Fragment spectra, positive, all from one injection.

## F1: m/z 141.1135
141.1133  100.0 precursor
112.0869  90.4 C5H10N3+
85.0760  39.1 C4H9N2+
98.0713  21.9 C4H8N3+
116.9719  20.7
71.0604  11.8 C3H7N2+
118.9672  11.5
58.0653  8.7 C3H8N+
97.0648  6.2
100.1121  4.0
100.0757  3.6
95.0857  3.4
59.9305  3.1
69.0445  2.9
78.9693  2.6
123.0441  2.4
58.9428  2.4
50.0377  1.9
Call: Likely Methenamine, C1N2CN3CN1CN(C2)C3 (C6H12N4, [M+H]+). It comes off at 6.5 min.
Structure candidates for C6H12N4 [M+H]+, most likely first: 0.87 Methenamine, C1N2CN3CN1CN(C2)C3; 0.13 none of these

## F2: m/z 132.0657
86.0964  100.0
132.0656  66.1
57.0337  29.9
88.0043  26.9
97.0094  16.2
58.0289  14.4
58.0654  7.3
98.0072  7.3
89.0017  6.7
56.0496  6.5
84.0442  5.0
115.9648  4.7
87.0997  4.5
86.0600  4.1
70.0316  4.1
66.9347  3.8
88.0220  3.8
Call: Composition C5H10NO3+; not identified further. It comes off at 6.5 min.

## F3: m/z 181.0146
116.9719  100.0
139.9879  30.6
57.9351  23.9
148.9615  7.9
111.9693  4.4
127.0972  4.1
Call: Likely inorganic or metal-containing ion. It comes off at 6.5 min.

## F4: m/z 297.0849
297.0840  100.0 precursor
279.0731  72.2 C14H10F3N2O+
264.0498  32.5 C13H7F3N2O+•
279.2307  31.4
95.0855  22.1 C7H11+
81.0698  14.3 C6H9+
67.0542  12.0 C5H7+
133.1003  10.1
57.0701  9.8 C4H9+
259.0656  8.9
126.0548  8.1 C6H8NO2+
84.0807  7.3 C5H10N+
111.0792  7.0
109.9780  6.7
81.8929  6.0
75.9312  5.4
Call: [M+H]+ of C14H11F3N2O2; best candidate, uncertain: Flunixin, Cc1c(Nc2ncccc2C(=O)O)cccc1C(F)(F)F. Class: Benzene and substituted derivatives. It comes off at 6.5 min.
Structure candidates for C14H11F3N2O2 [M+H]+, most likely first: 0.58 Flunixin, Cc1c(Nc2ncccc2C(=O)O)cccc1C(F)(F)F; 0.04 Cc1ccc(C(F)(F)F)cc1Nc1ncccc1C(=O)O; 0.38 none of these

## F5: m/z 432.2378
105.0698  100.0 C8H9+
121.0648  22.6 C8H9O+
119.0490  12.3 C8H7O+
93.0697  9.9 C7H9+
267.1224  7.4 C14H19O5+
69.0337  6.8 C4H5O+
119.0856  5.9 C9H11+
141.9299  4.8
55.9467  4.0
Call: Ion formula probably C24H34NO6+. It comes off at 6.5 min.

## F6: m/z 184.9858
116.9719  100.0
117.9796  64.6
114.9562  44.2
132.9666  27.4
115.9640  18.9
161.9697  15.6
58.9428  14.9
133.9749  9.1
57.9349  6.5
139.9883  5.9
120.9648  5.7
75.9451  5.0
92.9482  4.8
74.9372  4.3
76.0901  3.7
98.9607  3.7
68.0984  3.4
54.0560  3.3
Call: Likely inorganic or metal-containing ion. It comes off at 6.5 min.

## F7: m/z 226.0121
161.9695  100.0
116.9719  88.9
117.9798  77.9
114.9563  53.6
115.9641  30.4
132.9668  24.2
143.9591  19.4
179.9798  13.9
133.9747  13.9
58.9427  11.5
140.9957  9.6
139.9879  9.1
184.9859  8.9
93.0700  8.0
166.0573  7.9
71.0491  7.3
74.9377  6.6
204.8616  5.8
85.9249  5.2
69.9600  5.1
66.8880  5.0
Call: Likely inorganic or metal-containing ion. It comes off at 6.5 min.

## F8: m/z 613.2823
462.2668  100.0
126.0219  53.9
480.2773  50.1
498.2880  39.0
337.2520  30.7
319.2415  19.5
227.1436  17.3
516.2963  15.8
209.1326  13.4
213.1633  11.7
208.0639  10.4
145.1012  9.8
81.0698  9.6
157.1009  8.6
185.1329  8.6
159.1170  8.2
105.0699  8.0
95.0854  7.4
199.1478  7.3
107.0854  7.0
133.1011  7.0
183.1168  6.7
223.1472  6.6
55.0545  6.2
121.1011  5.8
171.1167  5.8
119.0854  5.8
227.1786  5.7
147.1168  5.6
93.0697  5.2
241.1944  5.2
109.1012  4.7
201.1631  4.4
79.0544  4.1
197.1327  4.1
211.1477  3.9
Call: Composition C26H49N2O10S2+; not identified further. It comes off at 6.5 min.

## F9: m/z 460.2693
119.0855  100.0 C9H11+
135.0804  18.7 C9H11O+
107.0856  10.9 C8H11+
415.2104  7.4 C24H31O6+
69.0335  5.0 C4H5O+
91.0542  3.7
281.1385  3.2
129.0547  2.9
418.7653  1.6
440.4245  1.6
112.1350  1.3
95.1112  1.3
61.0286  1.3
115.8375  1.2
51.0684  1.2
Call: Ion formula probably C26H38NO6+. This scan alone may not settle the call. It comes off at 6.5 min.

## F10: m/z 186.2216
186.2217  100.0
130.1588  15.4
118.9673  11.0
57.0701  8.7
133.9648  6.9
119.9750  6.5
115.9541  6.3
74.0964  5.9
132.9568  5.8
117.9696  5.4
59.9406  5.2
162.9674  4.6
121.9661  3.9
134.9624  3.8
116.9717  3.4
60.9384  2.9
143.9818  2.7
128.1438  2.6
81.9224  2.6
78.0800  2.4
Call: Composition C12H28N+; not identified further. It comes off at 6.5 min.

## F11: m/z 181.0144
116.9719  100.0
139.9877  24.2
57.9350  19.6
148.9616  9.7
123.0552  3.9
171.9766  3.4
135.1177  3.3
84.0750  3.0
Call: Likely inorganic or metal-containing ion. It comes off at 6.5 min.

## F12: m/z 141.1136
141.1135  100.0 precursor
112.0868  84.4 C5H10N3+
85.0759  39.6 C4H9N2+
116.9718  18.3
98.0713  18.2 C4H8N3+
118.9672  11.0
71.0603  9.3 C3H7N2+
58.0653  7.0 C3H8N+
73.0396  5.2
59.9304  5.2
117.9691  4.2
57.9349  4.1
97.0647  3.6
95.0854  3.4
53.0678  2.3
50.0740  1.9
Call: Likely Methenamine, C1N2CN3CN1CN(C2)C3 (C6H12N4, [M+H]+). It comes off at 6.6 min.
Structure candidates for C6H12N4 [M+H]+, most likely first: 0.87 Methenamine, C1N2CN3CN1CN(C2)C3; 0.13 none of these

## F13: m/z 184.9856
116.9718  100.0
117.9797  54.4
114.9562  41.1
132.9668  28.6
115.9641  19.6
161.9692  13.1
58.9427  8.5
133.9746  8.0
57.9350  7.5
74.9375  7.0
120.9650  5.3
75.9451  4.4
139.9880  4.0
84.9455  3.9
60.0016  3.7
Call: Likely inorganic or metal-containing ion. It comes off at 6.6 min.

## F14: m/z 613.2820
462.2666  100.0
126.0219  68.2 C2H8NO3S+
480.2772  59.0
498.2888  37.4
337.2520  32.7
319.2401  23.2 C16H35N2O2S+
209.1324  19.1
227.1425  16.5 C16H19O+
516.2988  14.7 C26H46NO7S+
208.0634  14.1 C7H14NO4S+
213.1631  13.7 C16H21+
199.1478  12.1 C15H19+
185.1320  11.9 C14H17+
119.0855  11.8 C9H11+
159.1167  11.7 C12H15+
157.1008  10.8 C12H13+
107.0855  9.7 C8H11+
93.0698  9.7 C7H9+
95.0856  8.9 C7H11+
143.0854  8.6 C11H11+
145.1009  8.6 C11H13+
109.1013  7.1 C8H13+
91.0541  7.1 C7H7+
105.0699  6.9 C8H9+
227.1781  6.9
121.1012  6.8 C9H13+
81.0698  6.7 C6H9+
225.1645  6.4 C17H21+
171.1164  6.3 C13H15+
183.1169  6.2 C14H15+
133.1007  6.2 C10H13+
55.0546  5.4 C4H7+
201.1631  5.3 C15H21+
197.1331  5.2 C15H17+
79.0543  5.2 C6H7+
131.0859  4.8 C10H11+
Call: Tentatively 3-Sulfocholyltaurine, CC(CCC(=O)NCCS(=O)(=O)O)C1CCC2C3C(O)CC4CC(OS(=O)(=O)O)CCC4(C)C3CC(O)C12C or a related isomer (C26H45NO10S2, [M+NH4]+). Class: Steroids and steroid derivatives. It comes off at 6.6 min.
Structure candidates for C26H45NO10S2 [M+NH4]+, most likely first: 0.26 3-Sulfocholyltaurine, CC(CCC(=O)NCCS(=O)(=O)O)C1CCC2C3C(O)CC4CC(OS(=O)(=O)O)CCC4(C)C3CC(O)C12C; 0.16 CC(CCC(=O)NCCS(=O)(=O)O)C1CCC2C3C(OS(=O)(=O)O)CC4CC(O)CCC4(C)C3CC(O)C12C; 0.58 none of these

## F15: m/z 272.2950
272.2946  100.0 precursor
57.0700  17.5 C4H9+
62.0604  11.9 C2H8NO+
165.1861  6.5
195.1375  6.1
Call: C17H38NO+; most likely C17H37NO as [M+H]+. No structure assigned. It comes off at 6.6 min.
Structure candidates for C17H37NO [M+H]+, most likely first: 0.15 2-pentadecoxyethanamine, CCCCCCCCCCCCCCCOCCN; 0.03 2-(diethylamino)tridecan-1-ol, CCCCCCCCCCCC(CO)N(CC)CC; 0.82 none of these

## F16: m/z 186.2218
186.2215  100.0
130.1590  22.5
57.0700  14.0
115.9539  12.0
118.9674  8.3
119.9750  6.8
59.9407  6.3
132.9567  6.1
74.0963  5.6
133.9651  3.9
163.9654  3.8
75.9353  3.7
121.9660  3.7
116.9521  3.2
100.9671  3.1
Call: Composition C12H28N+; not identified further. It comes off at 6.6 min.

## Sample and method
Organism: Mus musculus
MS platform: Q Exactive
Sample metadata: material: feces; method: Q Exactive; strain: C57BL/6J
Dataset: Hyperglycemic Gut Antibiotic Resilience
Keywords: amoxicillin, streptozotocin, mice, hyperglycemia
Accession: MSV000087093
